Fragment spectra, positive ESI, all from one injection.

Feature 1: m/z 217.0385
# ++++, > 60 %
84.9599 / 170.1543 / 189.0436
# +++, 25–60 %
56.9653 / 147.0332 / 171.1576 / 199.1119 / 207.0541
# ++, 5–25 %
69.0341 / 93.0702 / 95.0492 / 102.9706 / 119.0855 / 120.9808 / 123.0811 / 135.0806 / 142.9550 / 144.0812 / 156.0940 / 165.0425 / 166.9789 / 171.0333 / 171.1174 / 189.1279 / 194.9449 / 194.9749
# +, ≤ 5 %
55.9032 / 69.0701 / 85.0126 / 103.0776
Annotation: Reads as calcium adduct ion (CaC7H13O5+). (p = 0.69). It comes off at 1.5 min.

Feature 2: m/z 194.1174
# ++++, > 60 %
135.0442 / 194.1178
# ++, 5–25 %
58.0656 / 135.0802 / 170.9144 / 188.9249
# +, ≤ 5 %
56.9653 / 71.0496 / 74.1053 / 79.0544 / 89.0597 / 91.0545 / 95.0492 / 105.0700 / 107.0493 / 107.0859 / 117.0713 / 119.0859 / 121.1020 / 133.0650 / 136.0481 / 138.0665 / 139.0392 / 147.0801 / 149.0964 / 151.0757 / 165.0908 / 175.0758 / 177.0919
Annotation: Tentatively (4-carboxyphenyl)methyl-trimethylazanium, C[N+](C)(C)Cc1ccc(C(=O)O)cc1 or a related isomer (C11H16NO2, [M]+). (p = 0.51). It comes off at 1.6 min.
Peak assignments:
  194.1178 C11H16NO2+ (precursor)
  135.0802 C9H11O+
  135.0442 C8H7O2+
  107.0493 C7H7O+
  58.0656 C3H8N+
Chance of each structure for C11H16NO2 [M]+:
  (4-carboxyphenyl)methyl-trimethylazanium, C[N+](C)(C)Cc1ccc(C(=O)O)cc1: 0.50
  (3-carboxyphenyl)methyl-trimethylazanium, C[N+](C)(C)Cc1cccc(C(=O)O)c1: 0.03
  not listed: 0.47

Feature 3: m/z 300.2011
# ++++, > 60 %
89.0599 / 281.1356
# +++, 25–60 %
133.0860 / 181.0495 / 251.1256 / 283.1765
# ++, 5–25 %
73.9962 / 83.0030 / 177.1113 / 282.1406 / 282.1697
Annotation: [M+NH4]+ of C12H26O7; best candidate, uncertain: Hexaethylene glycol, OCCOCCOCCOCCOCCOCCO. (p = 0.61). It comes off at 1.6 min.
Peak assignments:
  283.1765 C12H27O7+
  133.0860 C6H13O3+
  89.0599 C4H9O2+
Chance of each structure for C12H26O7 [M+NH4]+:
  Hexaethylene glycol, OCCOCCOCCOCCOCCOCCO: 0.61
  not listed: 0.39

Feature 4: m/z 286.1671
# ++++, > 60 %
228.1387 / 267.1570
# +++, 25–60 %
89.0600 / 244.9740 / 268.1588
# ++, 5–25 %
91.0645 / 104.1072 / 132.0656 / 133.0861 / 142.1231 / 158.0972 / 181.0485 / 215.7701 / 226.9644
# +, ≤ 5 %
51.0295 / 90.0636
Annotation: Low-mass fragments fit 142.1231 C8H16NO+, 104.1072 C5H14NO+, 89.0600 C4H9O2+. Often a marker: 89.0600 (polyethylene glycol unit); isomers are possible. Formula: undetermined. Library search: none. It comes off at 1.6 min.

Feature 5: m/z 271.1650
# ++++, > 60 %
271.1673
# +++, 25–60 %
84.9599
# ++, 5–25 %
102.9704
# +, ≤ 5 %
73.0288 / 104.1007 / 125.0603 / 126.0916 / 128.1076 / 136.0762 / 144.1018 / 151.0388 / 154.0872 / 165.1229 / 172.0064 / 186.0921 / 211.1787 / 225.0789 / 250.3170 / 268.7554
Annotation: Low-mass fragments fit 165.1229 C6H17N2O3+, 136.0762 C8H10NO+, 128.1076 C7H14NO+, 126.0916 C7H12NO+, 125.0603 C7H9O2+, 73.0288 C3H5O2+. Formula: undetermined. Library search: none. It comes off at 1.7 min.

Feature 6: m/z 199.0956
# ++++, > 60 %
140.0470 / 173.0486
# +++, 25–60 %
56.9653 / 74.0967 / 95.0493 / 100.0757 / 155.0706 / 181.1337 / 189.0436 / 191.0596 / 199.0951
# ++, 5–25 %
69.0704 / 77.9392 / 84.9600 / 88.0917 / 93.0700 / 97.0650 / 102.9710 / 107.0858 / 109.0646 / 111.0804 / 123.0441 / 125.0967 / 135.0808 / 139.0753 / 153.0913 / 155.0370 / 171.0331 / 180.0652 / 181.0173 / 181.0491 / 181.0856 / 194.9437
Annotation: Best ion formula, uncertain: C10H15O4+. This scan alone may not settle the call. Much of the strong signal is not assigned to this ion. It comes off at 1.7 min.

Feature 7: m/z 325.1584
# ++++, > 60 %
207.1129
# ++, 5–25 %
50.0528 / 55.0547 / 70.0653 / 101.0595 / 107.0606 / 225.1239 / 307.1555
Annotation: Tentative formulas, best first: C16H25N2O3S+, score 0.53. Top candidate: [M+H]+ of C16H24N2O3S. Under C16H25N2O3S+: peaks explained: 225.1239 C11H17N2O3+, 207.1129 C11H15N2O2+, 107.0606 C6H7N2+, 101.0595 C5H9O2+, 70.0653 C4H8N+, 55.0547 C4H7+. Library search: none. It comes off at 1.8 min.

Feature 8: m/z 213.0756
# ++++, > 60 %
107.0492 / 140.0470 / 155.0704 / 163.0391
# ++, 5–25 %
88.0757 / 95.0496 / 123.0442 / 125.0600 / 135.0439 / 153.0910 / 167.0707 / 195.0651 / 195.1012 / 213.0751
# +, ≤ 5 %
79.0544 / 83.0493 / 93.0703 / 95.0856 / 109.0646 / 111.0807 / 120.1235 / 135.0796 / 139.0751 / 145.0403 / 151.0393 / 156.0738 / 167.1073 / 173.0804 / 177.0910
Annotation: [M+H]+ of C10H12O5, probably Danielone, COc1cc(C(=O)CO)cc(OC)c1O. Likely class: Organooxygen compounds. (p = 0.74). It comes off at 1.8 min.
Peak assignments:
  213.0751 C10H13O5+ (precursor)
  195.0651 C10H11O4+
  167.0707 C9H11O3+
  163.0391 C9H7O3+
  155.0704 C8H11O3+ (*c1cc(OC)c(O)c(OC)c1)
  140.0470 C7H8O3+•
  135.0796 C9H11O+
  135.0439 C8H7O2+ methylenedioxybenzyl or methoxybenzoyl
  125.0600 C7H9O2+
  123.0442 C7H7O2+
  109.0646 C7H9O+
  107.0492 C7H7O+
  95.0496 C6H7O+
  79.0544 C6H7+
Chance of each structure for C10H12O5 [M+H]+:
  Danielone, COc1cc(C(=O)CO)cc(OC)c1O: 0.74
  not listed: 0.26

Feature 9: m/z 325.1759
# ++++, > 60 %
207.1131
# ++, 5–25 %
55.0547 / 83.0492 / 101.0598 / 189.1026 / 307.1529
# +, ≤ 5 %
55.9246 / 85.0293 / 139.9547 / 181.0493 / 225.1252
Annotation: Tentative formulas, best first: C16H25N2O5+, score 0.52. Top candidate: [M+H]+ of C16H24N2O5. Under C16H25N2O5+: main product ions: 207.1131 C11H15N2O2+, 189.1026 C11H13N2O+, 181.0493 C9H9O4+, 101.0598 C5H9O2+, 85.0293 C4H5O2+, 83.0492 C5H7O+, 55.0547 C4H7+. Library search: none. It comes off at 1.8 min.

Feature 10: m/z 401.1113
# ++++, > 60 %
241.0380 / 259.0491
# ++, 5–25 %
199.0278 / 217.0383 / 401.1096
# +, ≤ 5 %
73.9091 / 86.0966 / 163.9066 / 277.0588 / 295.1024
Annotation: Reads as metal adduct ion. (p = 0.57). It comes off at 1.9 min.

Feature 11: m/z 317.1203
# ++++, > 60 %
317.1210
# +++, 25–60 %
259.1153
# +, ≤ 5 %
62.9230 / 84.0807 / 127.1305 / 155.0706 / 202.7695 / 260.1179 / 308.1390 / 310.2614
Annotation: Best ion formula, uncertain: C12H22NaO8+. (p = 0.74). It comes off at 1.9 min.
Peak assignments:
  317.1210 C12H22NaO8+ (precursor)
  259.1153 C10H20NaO6+
  155.0706 C8H11O3+

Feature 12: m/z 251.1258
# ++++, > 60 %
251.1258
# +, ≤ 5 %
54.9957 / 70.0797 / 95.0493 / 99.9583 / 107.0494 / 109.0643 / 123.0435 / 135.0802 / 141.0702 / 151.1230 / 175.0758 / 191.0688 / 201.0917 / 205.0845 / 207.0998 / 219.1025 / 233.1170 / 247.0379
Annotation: Best ion formula, uncertain: C12H20NaO4+. Another ion of the same compound would help confirm this. It comes off at 1.9 min.

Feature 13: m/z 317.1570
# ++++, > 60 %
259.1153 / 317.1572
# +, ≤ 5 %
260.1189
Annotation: Best ion formula, uncertain: C13H26NaO7+. (p = 0.66). It comes off at 2.0 min.
Peak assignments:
  317.1572 C13H26NaO7+ (precursor)
  259.1153 C10H20NaO6+

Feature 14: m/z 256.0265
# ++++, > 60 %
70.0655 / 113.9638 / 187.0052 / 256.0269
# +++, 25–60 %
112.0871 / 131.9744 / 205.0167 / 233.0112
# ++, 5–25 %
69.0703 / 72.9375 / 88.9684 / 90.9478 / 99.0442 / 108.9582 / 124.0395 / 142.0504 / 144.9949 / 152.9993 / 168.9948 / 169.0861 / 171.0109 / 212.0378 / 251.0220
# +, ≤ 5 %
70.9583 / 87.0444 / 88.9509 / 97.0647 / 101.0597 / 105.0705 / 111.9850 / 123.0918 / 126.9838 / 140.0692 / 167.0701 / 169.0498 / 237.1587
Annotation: Reads as iron adduct ion (FeC9H14NO4+). (p = 0.73). It comes off at 2.0 min.

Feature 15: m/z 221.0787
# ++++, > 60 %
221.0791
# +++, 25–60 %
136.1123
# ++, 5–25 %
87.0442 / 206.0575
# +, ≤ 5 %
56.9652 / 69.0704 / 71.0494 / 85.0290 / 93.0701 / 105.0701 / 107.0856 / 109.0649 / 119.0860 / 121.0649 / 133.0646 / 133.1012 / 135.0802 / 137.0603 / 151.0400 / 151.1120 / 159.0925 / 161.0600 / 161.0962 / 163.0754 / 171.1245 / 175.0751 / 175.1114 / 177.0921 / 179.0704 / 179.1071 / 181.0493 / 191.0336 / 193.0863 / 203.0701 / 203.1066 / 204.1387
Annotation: Best ion formula, uncertain: C10H14NaO4+. This scan alone may not settle the call. It comes off at 2.0 min.

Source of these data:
Source: Homo sapiens
MS platform: Q Exactive
Study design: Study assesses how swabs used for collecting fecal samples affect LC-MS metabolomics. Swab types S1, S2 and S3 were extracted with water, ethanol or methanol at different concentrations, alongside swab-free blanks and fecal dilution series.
Swab type: S2
Extract: 50% methanol
Method: C18 RP-UHPLC Q Exactive positive
Material: feces
Dataset: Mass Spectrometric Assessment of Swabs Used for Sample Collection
Tags: Swab, metabolomics, GNPS, feces
